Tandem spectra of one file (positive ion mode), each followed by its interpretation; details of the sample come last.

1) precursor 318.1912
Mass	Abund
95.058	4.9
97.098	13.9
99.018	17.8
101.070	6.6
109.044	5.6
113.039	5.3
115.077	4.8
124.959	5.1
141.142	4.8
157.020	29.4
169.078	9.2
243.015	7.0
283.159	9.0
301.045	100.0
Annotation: Composition C15H28NO6+; not identified further. A better scan would help confirm this. Much of the strong signal is not assigned to this ion. tR 7.3 min.

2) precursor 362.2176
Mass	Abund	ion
95.085	23.1	C7H11+
97.065	85.6	C6H9O+
99.044	100.0	C5H7O2+
101.060	54.6	C5H9O2+
109.102	22.4	C8H13+
111.081	21.5	C7H11O+
113.060	47.9	C6H9O2+
115.076	39.5	C6H11O2+
123.081	41.7	C8H11O+
123.116	19.3
131.070	19.5	C6H11O3+
137.097	19.8	C9H13O+
141.091	19.1	C8H13O2+
157.087	36.5	C8H13O3+
Annotation: C17H32NO7+; most likely C17H28O7 as [M+NH4]+. No structure assigned. (p = 0.78). tR 7.4 min.

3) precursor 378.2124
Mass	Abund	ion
97.065	42.3	C6H9O+
99.044	53.2	C5H7O2+
111.080	21.5	C7H11O+
113.060	31.6	C6H9O2+
115.076	27.1	C6H11O2+
119.086	41.1	C9H11+
123.081	33.8	C8H11O+
131.070	21.4	C6H11O3+
135.081	100.0	C9H11O+
136.084	74.1
141.091	17.5	C8H13O2+
240.269	37.1
241.272	55.4
280.059	28.4
Annotation: Ion formula probably C17H32NO8+. A better scan would help confirm this. (p = 0.74). tR 7.1 min.

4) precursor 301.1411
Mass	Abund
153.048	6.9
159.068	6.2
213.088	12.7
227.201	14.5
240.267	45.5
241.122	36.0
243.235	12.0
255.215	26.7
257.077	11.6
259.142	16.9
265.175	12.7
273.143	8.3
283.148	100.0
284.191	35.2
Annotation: Ion formula probably C16H22NaO4+. Much of the strong signal is not assigned to this ion. tR 7.2 min.

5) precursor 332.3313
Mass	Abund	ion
119.086	74.7	C9H11+
212.238	22.0	C14H30N+
214.254	3.6	C14H32N+
332.332	100.0	C23H42N+ (precursor)
Annotation: [M]+ of C23H42N; probably dodecyl-[(4-ethylphenyl)methyl]-dimethylazanium, CCCCCCCCCCCC[N+](C)(C)Cc1ccc(CC)cc1 or a near isomer. Likely class: Benzene and substituted derivatives. (p = 0.72). tR 7.3 min.
Chance of each structure for C23H42N [M]+: dodecyl-[(4-ethylphenyl)methyl]-dimethylazanium, CCCCCCCCCCCC[N+](C)(C)Cc1ccc(CC)cc1, p=72% | other, p=28%

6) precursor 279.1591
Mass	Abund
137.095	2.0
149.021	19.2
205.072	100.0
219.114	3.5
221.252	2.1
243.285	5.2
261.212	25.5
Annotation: Composition C16H23O4+; not identified further. A better scan would help confirm this. Much of the strong signal is not assigned to this ion. tR 7.1 min.

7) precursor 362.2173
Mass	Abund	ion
95.085	15.2	C7H11+
97.065	65.3	C6H9O+
99.044	100.0	C5H7O2+
101.060	38.8	C5H9O2+
109.064	12.6	C7H9O+
109.101	20.1	C8H13+
111.080	25.0	C7H11O+
113.059	46.5	C6H9O2+
115.075	33.3	C6H11O2+
123.081	38.3	C8H11O+
123.118	13.5	C9H15+
141.090	13.4	C8H13O2+
149.132	12.9	C11H17+
157.086	28.8	C8H13O3+
Annotation: C17H32NO7+; most likely C17H28O7 as [M+NH4]+. No structure assigned. (p = 0.79). tR 7.1 min.

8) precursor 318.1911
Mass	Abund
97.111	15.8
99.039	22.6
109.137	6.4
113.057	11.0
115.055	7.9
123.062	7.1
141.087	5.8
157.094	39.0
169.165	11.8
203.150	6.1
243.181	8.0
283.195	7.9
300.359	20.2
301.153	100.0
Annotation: Composition C15H28NO6+; not identified further. A better scan would help confirm this. Much of the strong signal is not assigned to this ion. tR 7.1 min.

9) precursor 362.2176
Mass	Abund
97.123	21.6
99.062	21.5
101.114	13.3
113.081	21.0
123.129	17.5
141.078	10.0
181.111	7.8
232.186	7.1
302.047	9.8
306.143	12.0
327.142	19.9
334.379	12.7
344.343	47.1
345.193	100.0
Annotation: Composition C17H32NO7+; not identified further. A better scan would help confirm this. tR 7.4 min.

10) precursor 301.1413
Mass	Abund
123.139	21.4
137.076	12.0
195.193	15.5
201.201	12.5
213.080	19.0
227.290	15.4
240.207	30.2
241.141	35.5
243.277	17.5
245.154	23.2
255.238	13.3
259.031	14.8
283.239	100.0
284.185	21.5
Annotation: Ion formula probably C16H22NaO4+. A better scan would help confirm this. Much of the strong signal is not assigned to this ion. tR 7.3 min.

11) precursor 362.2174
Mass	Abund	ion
95.085	10.6	C7H11+
97.065	34.4	C6H9O+
99.044	47.0	C5H7O2+
101.060	26.9	C5H9O2+
109.100	9.7	C8H13+
111.081	11.1	C7H11O+
113.060	26.2	C6H9O2+
115.076	17.1	C6H11O2+
119.086	100.0	C9H11+
120.089	42.9
123.081	13.3	C8H11O+
131.071	16.5	C6H11O3+
240.269	14.8
241.272	30.5
Annotation: C17H32NO7+; most likely C17H28O7 as [M+NH4]+. No structure assigned. A better scan would help confirm this. (p = 0.75). tR 7.5 min.

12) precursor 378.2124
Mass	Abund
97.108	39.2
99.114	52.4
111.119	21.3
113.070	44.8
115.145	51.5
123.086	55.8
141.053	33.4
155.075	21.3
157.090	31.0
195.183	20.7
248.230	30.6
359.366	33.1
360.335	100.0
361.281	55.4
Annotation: Not annotated. tR 7.5 min.

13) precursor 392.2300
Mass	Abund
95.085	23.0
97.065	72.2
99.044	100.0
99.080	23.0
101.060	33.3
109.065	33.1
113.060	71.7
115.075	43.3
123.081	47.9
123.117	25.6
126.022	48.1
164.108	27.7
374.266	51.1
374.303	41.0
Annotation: By mass alone: 164.108 C10H14NO+, 123.117 C9H15+, 123.081 C8H11O+, 113.060 C6H9O2+, 109.065 C7H9O+, 101.060 C5H9O2+, 99.044 C5H7O2+, 97.065 C6H9O+, 95.085 C7H11+. tR 7.2 min.

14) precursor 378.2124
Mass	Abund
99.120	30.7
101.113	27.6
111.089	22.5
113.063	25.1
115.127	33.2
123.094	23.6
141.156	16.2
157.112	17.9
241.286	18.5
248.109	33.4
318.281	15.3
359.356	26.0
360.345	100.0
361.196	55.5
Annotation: Ion formula probably C17H32NO8+. A better scan would help confirm this. Much of the strong signal is not assigned to this ion. tR 7.1 min.

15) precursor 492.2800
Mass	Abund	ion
95.085	32.3	C7H11+
97.065	83.6	C6H9O+
99.044	100.0	C5H7O2+
101.060	27.4	C5H9O2+
111.080	35.1	C7H11O+
113.060	43.6	C6H9O2+
115.075	29.1	C6H11O2+
123.080	45.7	C8H11O+
123.117	22.9	C9H15+
131.071	32.4	C6H11O3+
403.354	54.8
429.374	23.0
473.363	84.8
474.362	36.9
Annotation: Ion formula probably C23H42NO10+. (p = 0.59). tR 7.3 min.

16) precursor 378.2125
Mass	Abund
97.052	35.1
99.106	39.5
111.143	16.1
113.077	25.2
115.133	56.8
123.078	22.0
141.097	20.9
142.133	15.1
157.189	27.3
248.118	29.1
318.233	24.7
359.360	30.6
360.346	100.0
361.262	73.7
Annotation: Unknown. tR 7.3 min.

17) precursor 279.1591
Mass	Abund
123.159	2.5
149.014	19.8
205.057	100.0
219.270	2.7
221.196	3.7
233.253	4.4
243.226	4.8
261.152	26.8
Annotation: Composition C16H23O4+; not identified further. A better scan would help confirm this. Much of the strong signal is not assigned to this ion. tR 7.5 min.

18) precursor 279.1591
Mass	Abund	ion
109.101	6.0	C8H13+
113.059	3.1
123.081	4.9	C8H11O+
137.097	10.2	C9H13O+
149.024	100.0	C8H5O3+
151.112	3.8
177.127	3.7
191.104	4.5
191.142	3.4
219.175	3.5
261.149	3.6
261.186	3.4
261.222	4.8
279.158	36.3	C16H23O4+ (precursor)
Annotation: C16H23O4+; most likely C16H22O4 as [M+H]+. No structure assigned. Likely class: Benzene and substituted derivatives. (p = 0.94). tR 7.1 min.
Chance of each structure for C16H22O4 [M+H]+: Dibutyl phthalate, CCCCOC(=O)c1ccccc1C(=O)OCCCC, p=30% | Diisobutyl phthalate, CC(C)COC(=O)c1ccccc1C(=O)OCC(C)C, p=7% | MEHP, CCCCC(CC)COC(=O)c1ccccc1C(=O)O, p=5% | other, p=58%

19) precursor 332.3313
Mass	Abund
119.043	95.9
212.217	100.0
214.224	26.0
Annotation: Ion formula probably C23H42N+. A better scan would help confirm this. Much of the strong signal is not assigned to this ion. tR 7.3 min.

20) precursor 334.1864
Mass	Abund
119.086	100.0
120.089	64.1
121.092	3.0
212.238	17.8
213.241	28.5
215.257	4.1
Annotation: By mass alone: 119.086 C9H11+. tR 7.2 min.

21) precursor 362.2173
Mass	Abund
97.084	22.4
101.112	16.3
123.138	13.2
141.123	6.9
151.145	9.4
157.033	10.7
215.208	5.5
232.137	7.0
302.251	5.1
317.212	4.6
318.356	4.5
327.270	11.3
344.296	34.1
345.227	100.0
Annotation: Composition C17H32NO7+; not identified further. A better scan would help confirm this. Much of the strong signal is not assigned to this ion. tR 7.2 min.

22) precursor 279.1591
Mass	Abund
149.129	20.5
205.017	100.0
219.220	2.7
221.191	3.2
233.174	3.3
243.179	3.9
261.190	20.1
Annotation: Composition C16H23O4+; not identified further. A better scan would help confirm this. Much of the strong signal is not assigned to this ion. tR 7.3 min.

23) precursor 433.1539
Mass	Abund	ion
117.010	22.7
147.021	18.1	C5H8O3P+
165.031	5.0	C5H10O4P+
175.016	2.9
241.063	3.4
244.998	9.6	C5H11O7P2+
321.029	62.4	C11H15O7P2+
347.081	5.9	C14H21O6P2+ loss of C5H10O
377.092	100.0	C15H23O7P2+ loss of C4H8
433.155	26.3	C19H31O7P2+ (precursor)
Annotation: Ion formula probably C19H31O7P2+. (p = 0.54). tR 7.6 min.
Chance of each structure for C19H30O7P2 [M+H]+: CC(C)(C)c1ccc(OP2(=O)OCC3(COP(=O)(O)C3)CO2)c(C(C)(C)C)c1 (in silico), p=16% | other, p=84%

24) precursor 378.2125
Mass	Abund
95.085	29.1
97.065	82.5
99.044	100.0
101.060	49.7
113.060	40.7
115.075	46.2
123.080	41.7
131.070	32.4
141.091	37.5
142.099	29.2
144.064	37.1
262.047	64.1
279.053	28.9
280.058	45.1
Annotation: By mass alone: 141.091 C8H13O2+, 131.070 C6H11O3+, 115.075 C6H11O2+, 113.060 C6H9O2+, 101.060 C5H9O2+, 99.044 C5H7O2+, 97.065 C6H9O+. tR 7.3 min.

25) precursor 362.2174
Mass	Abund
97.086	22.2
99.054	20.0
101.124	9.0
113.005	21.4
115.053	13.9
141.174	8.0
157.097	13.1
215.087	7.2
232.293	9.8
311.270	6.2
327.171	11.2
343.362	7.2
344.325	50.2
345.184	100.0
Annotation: Composition C17H32NO7+; not identified further. A better scan would help confirm this. Much of the strong signal is not assigned to this ion. tR 7.6 min.

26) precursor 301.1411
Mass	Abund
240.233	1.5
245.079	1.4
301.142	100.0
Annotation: Composition C16H22NaO4+; not identified further. A better scan would help confirm this. tR 7.2 min.

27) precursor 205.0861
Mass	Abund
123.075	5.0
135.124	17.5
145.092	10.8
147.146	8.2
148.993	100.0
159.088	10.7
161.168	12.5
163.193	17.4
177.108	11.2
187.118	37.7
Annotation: Ion formula probably C12H13O3+. A better scan would help confirm this. Much of the strong signal is not assigned to this ion. tR 7.2 min.

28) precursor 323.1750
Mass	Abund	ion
251.082	2.0
252.090	89.7	C15H12N2O2+•
253.098	9.5	C15H13N2O2+ loss of C5H10
265.098	5.9	C16H13N2O2+ loss of C4H10
305.166	3.0
308.153	13.7	C19H20N2O2+•
323.176	100.0	C20H23N2O2+ (precursor)
Annotation: [M+H]+ of C20H22N2O2; a weak lead is 1-(methylamino)-4-(pentylamino)anthracene-9,10-dione, CCCCCNc1ccc(NC)c2c1C(=O)c1ccccc1C2=O or something close to it. Likely class: Anthracenes. (p = 0.52). tR 7.5 min.
Chance of each structure for C20H22N2O2 [M+H]+: 1-(methylamino)-4-(pentylamino)anthracene-9,10-dione, CCCCCNc1ccc(NC)c2c1C(=O)c1ccccc1C2=O, p=13% | other, p=87%

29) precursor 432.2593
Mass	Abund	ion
95.085	79.0	C7H11+
99.044	58.4	C5H7O2+
107.086	46.6	C8H11+
109.101	100.0	C8H13+
113.060	70.9	C6H9O2+
121.101	69.4	C9H13+
123.081	75.1	C8H11O+
123.117	80.2	C9H15+
137.096	55.5	C9H13O+
149.133	52.2	C11H17+
153.092	46.7	C9H13O2+
321.027	48.9
377.092	78.5
415.355	97.7
Annotation: Ion formula probably C21H38NO8+. (p = 0.76). tR 7.4 min.

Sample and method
Source: Homo sapiens
MS platform: LTQ Orbitrap Velos
This injection: treatment: Ebola virus infection; material: hepatocarcinoma cell line cells; extract: chloroform/methanol lipid phase (MPLEx); time: 72 h; method: lipidomics LC-MS/MS positive mode, LTQ Orbitrap Velos
Dataset: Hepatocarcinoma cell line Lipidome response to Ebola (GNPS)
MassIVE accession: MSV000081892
